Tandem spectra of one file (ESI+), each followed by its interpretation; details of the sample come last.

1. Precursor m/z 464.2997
#1 Mz: 335.236 | y: 1000 | ann: C24H31O+
#2 Mz: 89.060 | y: 997
#3 Mz: 317.226 | y: 576 | ann: C24H29+
#4 Mz: 86.096 | y: 486 | ann: C5H12N+
#5 Mz: 410.268 | y: 482 | ann: C26H36NO3+
#6 Mz: 209.132 | y: 449 | ann: C16H17+
#7 Mz: 76.039 | y: 430 | ann: C2H6NO2+
#8 Mz: 84.081 | y: 399 | ann: C5H10N+
#9 Mz: 133.086 | y: 380
#10 Mz: 428.281 | y: 301 | ann: C26H38NO4+
#11 Mz: 70.065 | y: 294 | ann: C4H8N+
#12 Mz: 227.142 | y: 269 | ann: C16H19O+
#13 Mz: 235.148 | y: 259 | ann: C18H19+
#14 Mz: 158.081 | y: 254 | ann: C7H12NO3+
ID: [M+H]+ of C26H41NO6; a weak lead is 7-oxo-glycodeoxycholate, CC(CCC(=O)NCC(=O)O)C1CCC2C3C(=O)CC4CC(O)CCC4(C)C3CC(O)C12C or something close to it. Likely class: Steroids and steroid derivatives. Estimated probability 0.51. Observed at 217 s.
Ranked candidates for C26H41NO6 [M+H]+: 0.38 7-oxo-glycodeoxycholate, CC(CCC(=O)NCC(=O)O)C1CCC2C3C(=O)CC4CC(O)CCC4(C)C3CC(O)C12C; 0.62 none of these

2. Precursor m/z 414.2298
#1 Mz: 89.060 | y: 1000
#2 Mz: 133.086 | y: 456
#3 Mz: 414.232 | y: 328 | ann: C21H36NO5S+ (precursor)
#4 Mz: 86.060 | y: 316 | ann: C4H8NO+
#5 Mz: 283.059 | y: 302
#6 Mz: 86.096 | y: 280 | ann: C5H12N+
#7 Mz: 316.263 | y: 235 | ann: C21H34NO+
#8 Mz: 275.200 | y: 206 | ann: C18H27O2+
#9 Mz: 84.081 | y: 175 | ann: C5H10N+
#10 Mz: 87.044 | y: 133 | ann: C4H7O2+
#11 Mz: 60.045 | y: 122 | ann: C2H6NO+
#12 Mz: 177.112 | y: 116
#13 Mz: 70.065 | y: 105 | ann: C4H8N+
#14 Mz: 281.226 | y: 104
ID: Tentative composition C21H36NO5S+. Estimated probability 0.70. Observed at 218 s.

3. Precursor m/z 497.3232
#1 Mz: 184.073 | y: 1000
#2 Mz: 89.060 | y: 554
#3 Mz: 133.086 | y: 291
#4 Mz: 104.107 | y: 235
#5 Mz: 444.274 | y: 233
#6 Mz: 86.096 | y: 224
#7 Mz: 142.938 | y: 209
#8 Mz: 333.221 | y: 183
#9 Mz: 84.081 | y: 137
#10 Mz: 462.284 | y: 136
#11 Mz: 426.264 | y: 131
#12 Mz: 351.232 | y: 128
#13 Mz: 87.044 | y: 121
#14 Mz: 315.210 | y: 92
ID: Fragments with one fitting formula: 104.107 C5H14NO+, 89.060 C4H9O2+, 87.044 C4H7O2+, 86.096 C5H12N+, 84.081 C5H10N+. Often a marker: 104.107 (choline), 89.060 (polyethylene glycol unit); isomers are possible. Observed at 223 s.

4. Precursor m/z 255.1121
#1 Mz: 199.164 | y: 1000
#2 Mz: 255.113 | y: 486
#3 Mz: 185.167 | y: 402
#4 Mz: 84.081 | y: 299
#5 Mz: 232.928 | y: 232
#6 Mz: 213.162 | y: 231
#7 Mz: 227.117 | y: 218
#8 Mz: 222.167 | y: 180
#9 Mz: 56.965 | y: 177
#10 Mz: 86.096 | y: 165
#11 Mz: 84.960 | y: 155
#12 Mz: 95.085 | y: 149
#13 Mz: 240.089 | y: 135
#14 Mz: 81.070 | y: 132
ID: Tentative composition C15H15N2O2+. Much of the strong signal is not assigned to this ion. Observed at 231 s.

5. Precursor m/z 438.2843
#1 Mz: 89.060 | y: 1000
#2 Mz: 367.227 | y: 998 | ann: C24H31O3+
#3 Mz: 123.055 | y: 842
#4 Mz: 385.237 | y: 696 | ann: C24H33O4+
#5 Mz: 133.086 | y: 561
#6 Mz: 349.216 | y: 536 | ann: C24H29O2+
#7 Mz: 403.248 | y: 531 | ann: C24H35O5+
#8 Mz: 73.029 | y: 424 | ann: C3H5O2+
#9 Mz: 124.059 | y: 396
#10 Mz: 259.169 | y: 332 | ann: C17H23O2+
#11 Mz: 331.205 | y: 271
#12 Mz: 102.067 | y: 263
#13 Mz: 87.044 | y: 262 | ann: C4H7O2+
#14 Mz: 80.054 | y: 246
ID: Tentative composition C24H40NO6+. Estimated probability 0.86. Observed at 243 s.

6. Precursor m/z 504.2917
#1 Mz: 504.290 | y: 1000 | ann: C26H43NNaO7+ (precursor)
#2 Mz: 353.247 | y: 887 | ann: C24H33O2+
#3 Mz: 89.060 | y: 813
#4 Mz: 371.258 | y: 632 | ann: C24H35O3+
#5 Mz: 133.086 | y: 461
#6 Mz: 335.236 | y: 298
#7 Mz: 86.096 | y: 293 | ann: C5H12N+
#8 Mz: 81.070 | y: 229 | ann: C6H9+
#9 Mz: 87.044 | y: 212 | ann: C4H7O2+
#10 Mz: 84.081 | y: 162 | ann: C5H10N+
#11 Mz: 73.029 | y: 144 | ann: C3H5O2+
#12 Mz: 177.111 | y: 134
#13 Mz: 354.250 | y: 123
#14 Mz: 202.084 | y: 109 | ann: C10H13NNaO2+
ID: Tentative composition C26H43NNaO7+. Another ion of the same compound would help confirm this. Estimated probability 0.55. Observed at 244 s.

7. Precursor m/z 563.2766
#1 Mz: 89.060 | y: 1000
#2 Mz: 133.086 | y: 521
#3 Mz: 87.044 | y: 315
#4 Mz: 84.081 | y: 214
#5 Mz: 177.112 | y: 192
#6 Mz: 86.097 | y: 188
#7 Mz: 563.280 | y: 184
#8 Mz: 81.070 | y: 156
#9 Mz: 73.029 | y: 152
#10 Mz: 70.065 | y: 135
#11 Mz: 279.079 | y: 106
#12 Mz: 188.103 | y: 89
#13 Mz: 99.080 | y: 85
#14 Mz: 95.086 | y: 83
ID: Fragments with one fitting formula: 99.080 C6H11O+, 95.086 C7H11+, 89.060 C4H9O2+, 87.044 C4H7O2+, 86.097 C5H12N+, 84.081 C5H10N+, 81.070 C6H9+, 73.029 C3H5O2+, 70.065 C4H8N+. Often a marker: 89.060 (polyethylene glycol unit), 86.097 (leucine or isoleucine immonium), 84.081 (lysine or pipecolate immonium); isomers are possible. Observed at 248 s.

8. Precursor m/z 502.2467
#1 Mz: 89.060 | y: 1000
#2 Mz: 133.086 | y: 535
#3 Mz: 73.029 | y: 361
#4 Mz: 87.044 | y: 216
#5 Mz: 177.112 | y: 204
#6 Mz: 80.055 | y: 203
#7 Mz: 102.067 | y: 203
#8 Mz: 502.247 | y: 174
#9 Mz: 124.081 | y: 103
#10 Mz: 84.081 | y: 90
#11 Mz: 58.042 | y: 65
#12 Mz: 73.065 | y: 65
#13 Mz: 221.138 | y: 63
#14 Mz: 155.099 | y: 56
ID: Fragments with one fitting formula: 89.060 C4H9O2+, 87.044 C4H7O2+, 84.081 C5H10N+, 73.065 C4H9O+, 73.029 C3H5O2+. Often a marker: 89.060 (polyethylene glycol unit); isomers are possible. Observed at 251 s.

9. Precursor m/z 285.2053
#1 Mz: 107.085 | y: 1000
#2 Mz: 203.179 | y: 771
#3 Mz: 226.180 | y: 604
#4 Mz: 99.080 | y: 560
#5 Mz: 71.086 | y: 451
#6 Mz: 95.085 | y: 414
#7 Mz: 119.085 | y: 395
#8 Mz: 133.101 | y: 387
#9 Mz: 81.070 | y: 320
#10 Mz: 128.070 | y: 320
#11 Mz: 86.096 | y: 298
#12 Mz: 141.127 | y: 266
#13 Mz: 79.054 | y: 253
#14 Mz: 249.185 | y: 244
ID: Neutral losses: 2 H2O to 249.185. Fragments with one fitting formula: 107.085 C8H11+, 99.080 C6H11O+, 95.085 C7H11+, 86.096 C5H12N+, 81.070 C6H9+, 79.054 C6H7+, 71.086 C5H11+. Often a marker: 86.096 (leucine or isoleucine immonium); isomers are possible. Observed at 254 s.

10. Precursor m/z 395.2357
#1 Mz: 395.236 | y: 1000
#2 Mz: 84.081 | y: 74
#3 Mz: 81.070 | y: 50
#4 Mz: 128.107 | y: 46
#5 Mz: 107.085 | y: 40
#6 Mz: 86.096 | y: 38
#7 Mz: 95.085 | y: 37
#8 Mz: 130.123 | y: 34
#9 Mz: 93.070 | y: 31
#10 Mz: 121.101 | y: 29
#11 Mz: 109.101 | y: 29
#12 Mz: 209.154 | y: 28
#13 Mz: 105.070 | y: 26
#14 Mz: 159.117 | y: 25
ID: Fragments with one fitting formula: 159.117 C12H15+, 130.123 C7H16NO+, 109.101 C8H13+, 107.085 C8H11+, 105.070 C8H9+, 95.085 C7H11+, 93.070 C7H9+, 86.096 C5H12N+, 84.081 C5H10N+, 81.070 C6H9+. Often a marker: 86.096 (leucine or isoleucine immonium), 84.081 (lysine or pipecolate immonium); isomers are possible. Candidate ion formulas, none certain: C21H35N2O3S+, score 0.48. Observed at 258 s.

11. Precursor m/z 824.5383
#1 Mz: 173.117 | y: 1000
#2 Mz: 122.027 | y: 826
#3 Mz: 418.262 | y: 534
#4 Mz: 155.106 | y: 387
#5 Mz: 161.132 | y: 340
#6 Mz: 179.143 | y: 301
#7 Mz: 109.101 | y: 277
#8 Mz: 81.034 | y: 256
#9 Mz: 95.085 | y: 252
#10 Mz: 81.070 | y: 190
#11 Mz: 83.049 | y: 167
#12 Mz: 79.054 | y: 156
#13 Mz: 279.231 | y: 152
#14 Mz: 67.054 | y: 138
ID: Fragments with one fitting formula: 161.132 C12H17+, 109.101 C8H13+, 95.085 C7H11+, 83.049 C5H7O+, 81.070 C6H9+, 81.034 C5H5O+, 79.054 C6H7+, 67.054 C5H7+. Observed at 278 s.

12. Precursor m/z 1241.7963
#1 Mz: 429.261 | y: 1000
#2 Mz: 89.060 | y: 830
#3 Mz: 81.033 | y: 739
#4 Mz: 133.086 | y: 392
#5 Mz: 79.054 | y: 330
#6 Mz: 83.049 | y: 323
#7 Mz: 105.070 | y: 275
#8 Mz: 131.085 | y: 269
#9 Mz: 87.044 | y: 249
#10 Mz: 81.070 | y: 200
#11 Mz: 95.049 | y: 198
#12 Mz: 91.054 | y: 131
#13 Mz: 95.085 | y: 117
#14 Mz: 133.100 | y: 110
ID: Fragments with one fitting formula: 131.085 C10H11+, 105.070 C8H9+, 95.085 C7H11+, 91.054 C7H7+, 89.060 C4H9O2+, 87.044 C4H7O2+, 83.049 C5H7O+, 81.070 C6H9+, 81.033 C5H5O+, 79.054 C6H7+. Often a marker: 89.060 (polyethylene glycol unit); isomers are possible. Observed at 278 s.

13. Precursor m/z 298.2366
#1 Mz: 128.070 | y: 1000 | ann: C6H10NO2+
#2 Mz: 84.081 | y: 122 | ann: C5H10N+
#3 Mz: 82.065 | y: 94 | ann: C5H8N+
#4 Mz: 280.262 | y: 92
#5 Mz: 147.117 | y: 82 | ann: C11H15+
#6 Mz: 298.235 | y: 79 | ann: C17H32NO3+ (precursor)
#7 Mz: 271.144 | y: 69
#8 Mz: 239.179 | y: 65
#9 Mz: 159.117 | y: 61 | ann: C12H15+
#10 Mz: 145.101 | y: 51 | ann: C11H13+
#11 Mz: 95.085 | y: 51 | ann: C7H11+
#12 Mz: 279.210 | y: 49
#13 Mz: 81.070 | y: 48 | ann: C6H9+
#14 Mz: 157.101 | y: 44 | ann: C12H13+
ID: Tentative composition C17H32NO3+. Estimated probability 0.90. Observed at 282 s.

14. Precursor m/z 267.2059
#1 Mz: 267.206 | y: 1000 | ann: C15H27N2O2+ (precursor)
#2 Mz: 223.180 | y: 379 | ann: C13H23N2O+
#3 Mz: 86.060 | y: 63 | ann: C4H8NO+
#4 Mz: 222.185 | y: 53 | ann: C14H24NO+
#5 Mz: 182.153 | y: 27 | ann: C11H20NO+
#6 Mz: 208.169 | y: 25 | ann: C13H22NO+
#7 Mz: 224.184 | y: 19
#8 Mz: 246.153 | y: 18
#9 Mz: 255.157 | y: 16
#10 Mz: 56.965 | y: 14
#11 Mz: 95.085 | y: 14
#12 Mz: 81.070 | y: 14
#13 Mz: 247.144 | y: 11
#14 Mz: 69.070 | y: 11
ID: Tentative composition C15H27N2O2+. Estimated probability 0.88. Observed at 284 s.

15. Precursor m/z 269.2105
#1 Mz: 187.106 | y: 1000
#2 Mz: 71.086 | y: 836 | ann: C5H11+
#3 Mz: 99.080 | y: 796 | ann: C6H11O+
#4 Mz: 237.138 | y: 626
#5 Mz: 56.965 | y: 594
#6 Mz: 135.117 | y: 545 | ann: C10H15+
#7 Mz: 196.111 | y: 521
#8 Mz: 83.086 | y: 510 | ann: C6H11+
#9 Mz: 95.085 | y: 443 | ann: C7H11+
#10 Mz: 215.179 | y: 417 | ann: C16H23+
#11 Mz: 81.070 | y: 414 | ann: C6H9+
#12 Mz: 251.200 | y: 403 | ann: C16H27O2+
#13 Mz: 178.101 | y: 393
#14 Mz: 97.991 | y: 380
ID: Composition C16H29O3+; not identified further. Estimated probability 0.95. Observed at 293 s.

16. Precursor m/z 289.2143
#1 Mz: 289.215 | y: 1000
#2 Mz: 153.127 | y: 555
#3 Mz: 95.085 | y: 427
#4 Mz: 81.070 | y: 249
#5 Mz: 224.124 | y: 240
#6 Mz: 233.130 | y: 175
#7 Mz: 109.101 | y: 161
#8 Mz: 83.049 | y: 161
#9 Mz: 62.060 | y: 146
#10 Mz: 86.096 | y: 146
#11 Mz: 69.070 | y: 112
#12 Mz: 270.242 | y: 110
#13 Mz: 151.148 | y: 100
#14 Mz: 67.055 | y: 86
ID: Fragments with one fitting formula: 153.127 C10H17O+, 151.148 C11H19+, 109.101 C8H13+, 95.085 C7H11+, 86.096 C5H12N+, 83.049 C5H7O+, 81.070 C6H9+, 69.070 C5H9+, 67.055 C5H7+, 62.060 C2H8NO+. Often a marker: 86.096 (leucine or isoleucine immonium); isomers are possible. Observed at 296 s.

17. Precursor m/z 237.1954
#1 Mz: 237.197 | y: 1000 | ann: C14H25N2O+ (precursor)
#2 Mz: 218.190 | y: 186
#3 Mz: 56.050 | y: 157 | ann: C3H6N+
#4 Mz: 219.194 | y: 47
#5 Mz: 95.085 | y: 29 | ann: C7H11+
#6 Mz: 81.070 | y: 25 | ann: C6H9+
#7 Mz: 182.154 | y: 24 | ann: C11H20NO+
#8 Mz: 107.085 | y: 21 | ann: C8H11+
#9 Mz: 93.070 | y: 21 | ann: C7H9+
#10 Mz: 121.101 | y: 20
#11 Mz: 109.101 | y: 19 | ann: C8H13+
#12 Mz: 69.070 | y: 19 | ann: C5H9+
#13 Mz: 67.054 | y: 17 | ann: C5H7+
#14 Mz: 84.081 | y: 17 | ann: C5H10N+
ID: Tentative composition C14H25N2O+. Another ion of the same compound would help confirm this. Estimated probability 0.61. Observed at 306 s.

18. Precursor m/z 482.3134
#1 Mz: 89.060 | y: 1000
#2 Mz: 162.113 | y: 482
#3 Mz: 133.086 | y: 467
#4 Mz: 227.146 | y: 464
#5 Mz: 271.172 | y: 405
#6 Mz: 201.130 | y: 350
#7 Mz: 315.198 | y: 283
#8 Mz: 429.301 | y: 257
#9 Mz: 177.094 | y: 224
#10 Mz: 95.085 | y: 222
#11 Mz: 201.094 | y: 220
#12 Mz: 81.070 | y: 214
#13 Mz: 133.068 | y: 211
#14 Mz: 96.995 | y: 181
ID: Fragments with one fitting formula: 162.113 C7H16NO3+, 95.085 C7H11+, 89.060 C4H9O2+, 81.070 C6H9+. Often a marker: 89.060 (polyethylene glycol unit); isomers are possible. Observed at 311 s.

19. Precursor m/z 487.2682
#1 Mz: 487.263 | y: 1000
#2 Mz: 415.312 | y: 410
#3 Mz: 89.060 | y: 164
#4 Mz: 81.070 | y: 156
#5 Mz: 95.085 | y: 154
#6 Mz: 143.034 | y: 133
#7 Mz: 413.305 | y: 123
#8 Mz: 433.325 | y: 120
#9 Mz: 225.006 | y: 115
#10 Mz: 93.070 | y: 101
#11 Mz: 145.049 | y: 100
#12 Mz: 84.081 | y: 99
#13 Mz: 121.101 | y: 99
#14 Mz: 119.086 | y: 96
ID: Fragments with one fitting formula: 119.086 C9H11+, 95.085 C7H11+, 93.070 C7H9+, 89.060 C4H9O2+, 84.081 C5H10N+, 81.070 C6H9+. Often a marker: 89.060 (polyethylene glycol unit), 84.081 (lysine or pipecolate immonium); isomers are possible. Observed at 311 s.

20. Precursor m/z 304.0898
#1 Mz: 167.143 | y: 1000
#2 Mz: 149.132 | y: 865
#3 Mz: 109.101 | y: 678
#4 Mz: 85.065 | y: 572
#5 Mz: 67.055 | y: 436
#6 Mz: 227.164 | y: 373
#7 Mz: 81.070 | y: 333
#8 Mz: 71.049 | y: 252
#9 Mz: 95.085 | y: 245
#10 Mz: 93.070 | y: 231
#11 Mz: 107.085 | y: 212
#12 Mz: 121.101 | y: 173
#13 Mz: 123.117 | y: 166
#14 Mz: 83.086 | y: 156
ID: Fragments with one fitting formula: 95.085 C7H11+, 93.070 C7H9+, 85.065 C5H9O+, 83.086 C6H11+, 81.070 C6H9+, 71.049 C4H7O+, 67.055 C5H7+. Observed at 312 s.

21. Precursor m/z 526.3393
#1 Mz: 89.060 | y: 1000
#2 Mz: 133.086 | y: 444
#3 Mz: 227.146 | y: 434
#4 Mz: 271.172 | y: 256
#5 Mz: 201.130 | y: 233
#6 Mz: 315.198 | y: 222
#7 Mz: 177.094 | y: 216
#8 Mz: 413.305 | y: 204 | ann: C27H41O3+
#9 Mz: 95.085 | y: 194 | ann: C7H11+
#10 Mz: 81.070 | y: 170 | ann: C6H9+
#11 Mz: 96.995 | y: 159
#12 Mz: 201.094 | y: 157
#13 Mz: 133.068 | y: 149
#14 Mz: 359.224 | y: 149
ID: Tentative composition C28H48NO8+. This scan alone may not settle the call. Estimated probability 0.78. Observed at 313 s.
Ranked candidates for C28H44O8 [M+NH4]+: 0.21 CA Succinoyl AP1 5, CC(CCC(=O)O)C1CCC2C3C(O)CC4CC(OC(=O)CCC(=O)O)CCC4(C)C3CC(O)C12C; 0.79 none of these

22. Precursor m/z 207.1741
#1 Mz: 189.163 | y: 1000 | ann: C14H21+
#2 Mz: 207.174 | y: 773 | ann: C14H23O+ (precursor)
#3 Mz: 84.960 | y: 634
#4 Mz: 133.101 | y: 420
#5 Mz: 95.085 | y: 339 | ann: C7H11+
#6 Mz: 109.101 | y: 331 | ann: C8H13+
#7 Mz: 81.070 | y: 308 | ann: C6H9+
#8 Mz: 119.085 | y: 298 | ann: C9H11+
#9 Mz: 143.997 | y: 287
#10 Mz: 147.117 | y: 263 | ann: C11H15+
#11 Mz: 107.085 | y: 253 | ann: C8H11+
#12 Mz: 184.969 | y: 248
#13 Mz: 123.117 | y: 229 | ann: C9H15+
#14 Mz: 67.054 | y: 201 | ann: C5H7+
ID: C14H23O+; most likely C14H22O as [M+H]+. No structure assigned. Estimated probability 0.75. Observed at 314 s.

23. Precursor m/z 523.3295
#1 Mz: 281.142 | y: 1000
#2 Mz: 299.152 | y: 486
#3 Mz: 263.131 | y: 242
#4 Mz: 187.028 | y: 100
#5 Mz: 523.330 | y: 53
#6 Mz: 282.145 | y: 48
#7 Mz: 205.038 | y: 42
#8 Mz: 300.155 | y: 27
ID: Candidate ion formulas, none certain: C27H47N4O4S+, score 0.09. Observed at 316 s.

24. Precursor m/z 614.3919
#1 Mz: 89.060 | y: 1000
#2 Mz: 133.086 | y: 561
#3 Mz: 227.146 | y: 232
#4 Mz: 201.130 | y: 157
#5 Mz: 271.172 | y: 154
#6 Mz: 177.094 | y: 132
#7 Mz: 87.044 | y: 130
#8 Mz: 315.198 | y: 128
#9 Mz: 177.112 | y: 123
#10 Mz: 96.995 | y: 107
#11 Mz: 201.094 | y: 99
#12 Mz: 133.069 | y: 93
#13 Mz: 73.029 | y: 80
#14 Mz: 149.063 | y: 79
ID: Fragments with one fitting formula: 89.060 C4H9O2+, 87.044 C4H7O2+, 73.029 C3H5O2+. Often a marker: 89.060 (polyethylene glycol unit); isomers are possible. Candidate ion formulas, none certain: C29H60NO10S+, score 0.08. Observed at 316 s.

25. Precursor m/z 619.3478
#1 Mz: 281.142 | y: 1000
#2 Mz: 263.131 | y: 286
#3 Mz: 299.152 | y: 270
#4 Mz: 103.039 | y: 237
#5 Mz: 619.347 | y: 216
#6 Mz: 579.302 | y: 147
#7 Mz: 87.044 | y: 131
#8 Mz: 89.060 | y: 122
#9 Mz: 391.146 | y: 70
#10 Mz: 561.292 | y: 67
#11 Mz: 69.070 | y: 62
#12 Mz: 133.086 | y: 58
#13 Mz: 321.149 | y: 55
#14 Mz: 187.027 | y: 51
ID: Fragments with one fitting formula: 103.039 C4H7O3+, 89.060 C4H9O2+, 87.044 C4H7O2+, 69.070 C5H9+. Observed at 316 s.

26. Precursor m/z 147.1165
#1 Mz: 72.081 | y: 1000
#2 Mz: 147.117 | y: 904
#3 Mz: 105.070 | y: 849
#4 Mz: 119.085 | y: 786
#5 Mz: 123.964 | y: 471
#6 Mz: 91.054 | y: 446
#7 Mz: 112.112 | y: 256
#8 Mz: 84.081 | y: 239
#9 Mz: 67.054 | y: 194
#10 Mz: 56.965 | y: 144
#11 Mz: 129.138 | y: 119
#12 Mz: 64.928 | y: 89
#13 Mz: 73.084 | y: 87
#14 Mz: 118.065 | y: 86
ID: Neutral losses: C2H4 to 119.085, C3H6 to 105.070, C4H8 to 91.054. Fragments with one fitting formula: 119.085 C9H11+, 105.070 C8H9+, 91.054 C7H7+, 67.054 C5H7+. Often a marker: 91.054 (benzyl or tropylium); isomers are possible. Observed at 317 s.

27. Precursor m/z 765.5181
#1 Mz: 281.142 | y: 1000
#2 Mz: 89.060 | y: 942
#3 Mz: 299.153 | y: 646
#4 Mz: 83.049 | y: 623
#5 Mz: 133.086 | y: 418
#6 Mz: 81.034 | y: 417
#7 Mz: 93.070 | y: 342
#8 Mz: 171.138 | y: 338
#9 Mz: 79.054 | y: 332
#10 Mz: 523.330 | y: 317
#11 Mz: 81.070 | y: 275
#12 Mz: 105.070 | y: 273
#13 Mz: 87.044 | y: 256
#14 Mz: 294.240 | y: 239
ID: Fragments with one fitting formula: 171.138 C10H19O2+, 105.070 C8H9+, 93.070 C7H9+, 89.060 C4H9O2+, 87.044 C4H7O2+, 83.049 C5H7O+, 81.070 C6H9+, 81.034 C5H5O+, 79.054 C6H7+. Often a marker: 89.060 (polyethylene glycol unit); isomers are possible. Observed at 318 s.

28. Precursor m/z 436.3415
#1 Mz: 365.284 | y: 1000 | ann: C26H37O+
#2 Mz: 149.132 | y: 834 | ann: C11H17+
#3 Mz: 391.144 | y: 665
#4 Mz: 383.294 | y: 539 | ann: C26H39O2+
#5 Mz: 95.085 | y: 473 | ann: C7H11+
#6 Mz: 107.085 | y: 462 | ann: C8H11+
#7 Mz: 373.135 | y: 455
#8 Mz: 81.070 | y: 451 | ann: C6H9+
#9 Mz: 409.155 | y: 430
#10 Mz: 283.205 | y: 409
#11 Mz: 145.101 | y: 389 | ann: C11H13+
#12 Mz: 121.101 | y: 387
#13 Mz: 93.070 | y: 382 | ann: C7H9+
#14 Mz: 109.101 | y: 336 | ann: C8H13+
ID: C26H46NO4+; most likely C26H42O4 as [M+NH4]+. No structure assigned. Estimated probability 0.70. Observed at 324 s.
Ranked candidates for C26H42O4 [M+NH4]+: 0.09 C=C1C(=CC=C2CCCC3(C)C2CCC3C(O)CCCC(C)(C)O)CC(O)CC1O; 0.08 Maxacalcitol, C=C1C(=CC=C2CCCC3(C)C2CCC3C(C)OCCC(C)(C)O)CC(O)CC1O; 0.05 C=C1C(=CC=C2CCCC3(C)C2CCC3C(C)(O)CCC(C)(C)O)CC(O)CC1O; 0.03 CCC1C(=O)C2C3CCC(C(C)CCC(=O)O)C3(C)CCC2C2(C)CCC(O)CC12; 0.75 none of these

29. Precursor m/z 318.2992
#1 Mz: 318.300 | y: 1000 | ann: C18H40NO3+ (precursor)
#2 Mz: 256.263 | y: 483 | ann: C16H34NO+
#3 Mz: 88.076 | y: 107 | ann: C4H10NO+
#4 Mz: 123.117 | y: 87 | ann: C9H15+
#5 Mz: 102.091 | y: 75 | ann: C5H12NO+
#6 Mz: 181.158 | y: 73
#7 Mz: 84.044 | y: 51 | ann: C4H6NO+
#8 Mz: 163.148 | y: 49 | ann: C12H19+
#9 Mz: 70.065 | y: 42 | ann: C4H8N+
#10 Mz: 125.096 | y: 39 | ann: C8H13O+
#11 Mz: 300.289 | y: 37 | ann: C18H38NO2+
#12 Mz: 81.070 | y: 36 | ann: C6H9+
#13 Mz: 107.085 | y: 29 | ann: C8H11+
#14 Mz: 189.163 | y: 29
ID: Tentative composition C18H40NO3+. Estimated probability 0.84. Observed at 330 s.

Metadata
Sample origin: Homo sapiens
MS platform: Q Exactive
Study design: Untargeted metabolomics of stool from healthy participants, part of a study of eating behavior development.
Method: C18 RP-UHPLC, Q Exactive, positive mode
Extract: ethanol-water (9:1)
Clinical group: healthy
Material: stool
Study: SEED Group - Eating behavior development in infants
